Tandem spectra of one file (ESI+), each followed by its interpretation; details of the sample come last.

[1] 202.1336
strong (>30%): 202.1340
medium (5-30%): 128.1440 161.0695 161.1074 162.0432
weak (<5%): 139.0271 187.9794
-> Composition C12H16N3+; not identified further. A better scan would help confirm this. Retention time: 7.9 min.

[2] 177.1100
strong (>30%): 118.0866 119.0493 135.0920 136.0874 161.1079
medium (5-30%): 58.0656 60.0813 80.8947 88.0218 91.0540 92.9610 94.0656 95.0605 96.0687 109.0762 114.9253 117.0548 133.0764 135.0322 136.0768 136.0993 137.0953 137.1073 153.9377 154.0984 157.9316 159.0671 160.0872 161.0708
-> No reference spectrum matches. Formula: undetermined. Fragments with one fitting formula: 118.0866 C5H12NO2+, 117.0548 C5H9O3+, 109.0762 C6H9N2+, 95.0605 C5H7N2+, 94.0656 C6H8N+, 60.0813 C3H10N+, 58.0656 C3H8N+. Retention time: 7.9 min.

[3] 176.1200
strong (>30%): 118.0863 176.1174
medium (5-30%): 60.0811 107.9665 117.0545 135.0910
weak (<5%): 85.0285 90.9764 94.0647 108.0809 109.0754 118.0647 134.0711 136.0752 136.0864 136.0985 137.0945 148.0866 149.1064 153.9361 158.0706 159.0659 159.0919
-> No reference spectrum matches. Formula: undetermined. Fragments with one fitting formula: 159.0919 C10H11N2+, 134.0711 C7H8N3+, 108.0809 C7H10N+, 60.0811 C3H10N+. Retention time: 8.0 min.

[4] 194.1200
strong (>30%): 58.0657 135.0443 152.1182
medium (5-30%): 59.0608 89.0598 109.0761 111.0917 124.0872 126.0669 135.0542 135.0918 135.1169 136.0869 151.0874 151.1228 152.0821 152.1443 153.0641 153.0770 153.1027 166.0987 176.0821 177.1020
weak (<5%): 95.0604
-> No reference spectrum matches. Formula: undetermined. Fragments with one fitting formula: 89.0598 C4H9O2+, 58.0657 C3H8N+. Possible markers: 89.0598 (polyethylene glycol unit). Retention time: 8.0 min.

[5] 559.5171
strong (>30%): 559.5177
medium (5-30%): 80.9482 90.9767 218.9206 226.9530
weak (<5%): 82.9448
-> Reads as inorganic or metal-containing ion. (p = 0.65). Retention time: 8.0 min.

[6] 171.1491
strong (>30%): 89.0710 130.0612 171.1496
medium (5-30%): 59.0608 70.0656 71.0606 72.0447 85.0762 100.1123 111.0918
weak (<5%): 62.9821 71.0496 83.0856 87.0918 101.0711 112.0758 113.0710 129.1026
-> C9H19N2O+; most likely C9H18N2O as [M+H]+. No structure assigned. Retention time: 8.0 min.

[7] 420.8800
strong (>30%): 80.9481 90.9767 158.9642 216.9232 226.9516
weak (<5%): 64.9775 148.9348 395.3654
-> Reads as inorganic or metal-containing ion. (p = 0.80). Retention time: 8.0 min.

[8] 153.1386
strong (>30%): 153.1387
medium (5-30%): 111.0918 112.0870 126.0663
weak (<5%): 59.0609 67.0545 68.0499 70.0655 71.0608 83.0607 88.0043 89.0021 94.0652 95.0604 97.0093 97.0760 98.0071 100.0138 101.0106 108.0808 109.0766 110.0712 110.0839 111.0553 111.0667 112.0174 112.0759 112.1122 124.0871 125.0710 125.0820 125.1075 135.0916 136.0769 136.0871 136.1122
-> Tentative composition C9H17N2+. Retention time: 8.0 min.

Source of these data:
Source given for the study: environmental samples
Acquired on: Q Exactive
Preparation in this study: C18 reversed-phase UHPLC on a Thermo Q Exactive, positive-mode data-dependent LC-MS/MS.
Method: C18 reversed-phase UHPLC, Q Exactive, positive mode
Dataset: EMP 500 Metabolomics
Tags: EMP500, Earth Microbiome Project, Metabolomics
Accession: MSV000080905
